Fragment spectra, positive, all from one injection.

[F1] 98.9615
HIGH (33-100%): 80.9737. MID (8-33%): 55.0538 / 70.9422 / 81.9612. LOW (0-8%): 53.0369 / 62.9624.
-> Likely inorganic or metal-containing ion. Confidence 0.80.

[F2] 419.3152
HIGH (33-100%): 71.0856 [C5H11+] / 85.1005 [C6H13+] / 149.0218. MID (8-33%): 57.0700 [C4H9+] / 111.0795 [C7H11O+]. LOW (0-8%): 64.9779 / 72.0897 / 150.0193 / 237.0774 / 239.0806 / 313.2622 / 325.8457 / 341.8371 / 355.8085.
-> Tentative composition C26H43O4+. The call may need more than this one scan. Confidence 0.78.

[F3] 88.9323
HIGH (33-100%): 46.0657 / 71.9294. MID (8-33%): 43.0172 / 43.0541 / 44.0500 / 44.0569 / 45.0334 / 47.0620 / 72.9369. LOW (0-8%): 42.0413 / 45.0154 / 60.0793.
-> Reads as iron adduct ion (FeHO2+). Confidence 0.97.

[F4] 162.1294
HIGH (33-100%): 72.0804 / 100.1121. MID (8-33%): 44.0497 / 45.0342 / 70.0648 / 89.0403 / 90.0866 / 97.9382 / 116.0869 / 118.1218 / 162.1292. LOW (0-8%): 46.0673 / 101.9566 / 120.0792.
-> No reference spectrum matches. No confident formula. Neutral losses: C2H6O to 116.0869. Low-mass fragments fit 100.1121 C6H14N+, 72.0804 C4H10N+, 44.0497 C2H6N+.

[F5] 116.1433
HIGH (33-100%): 43.0542 [C3H7+] / 46.0654 [C2H8N+] / 55.9344. MID (8-33%): 41.0392 [C3H5+] / 44.0489 [C2H6N+] / 51.9394 / 55.0543 [C4H7+] / 57.9341 / 59.9298 / 61.9280 / 67.9352 / 71.9298 / 83.9291 / 88.0715.
-> C7H18N+; most likely C7H17N as [M+H]+. No structure assigned. Likely class: Organonitrogen compounds. Confidence 0.90.
Candidates for C7H17N [M+H]+, with the chance of each: 0.10 N,N-dimethylpentan-1-amine, CCCCCN(C)C; 0.90 not listed

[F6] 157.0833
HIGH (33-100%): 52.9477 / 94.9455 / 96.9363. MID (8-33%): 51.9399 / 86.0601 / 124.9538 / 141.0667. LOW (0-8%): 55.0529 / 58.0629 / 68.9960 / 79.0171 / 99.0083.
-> Likely inorganic or metal-containing ion. Confidence 0.80.

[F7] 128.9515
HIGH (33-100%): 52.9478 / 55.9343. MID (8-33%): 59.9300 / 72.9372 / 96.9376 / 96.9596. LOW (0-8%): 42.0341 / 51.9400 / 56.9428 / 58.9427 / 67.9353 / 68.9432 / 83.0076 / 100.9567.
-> Likely inorganic or metal-containing ion. Confidence 0.80.

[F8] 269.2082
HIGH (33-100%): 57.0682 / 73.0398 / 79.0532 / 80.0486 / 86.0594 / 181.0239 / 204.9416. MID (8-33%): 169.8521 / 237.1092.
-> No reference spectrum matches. No confident formula.

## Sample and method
Source: Homo sapiens
Mass spectrometer: 6545 Q-TOF LC/MS
Study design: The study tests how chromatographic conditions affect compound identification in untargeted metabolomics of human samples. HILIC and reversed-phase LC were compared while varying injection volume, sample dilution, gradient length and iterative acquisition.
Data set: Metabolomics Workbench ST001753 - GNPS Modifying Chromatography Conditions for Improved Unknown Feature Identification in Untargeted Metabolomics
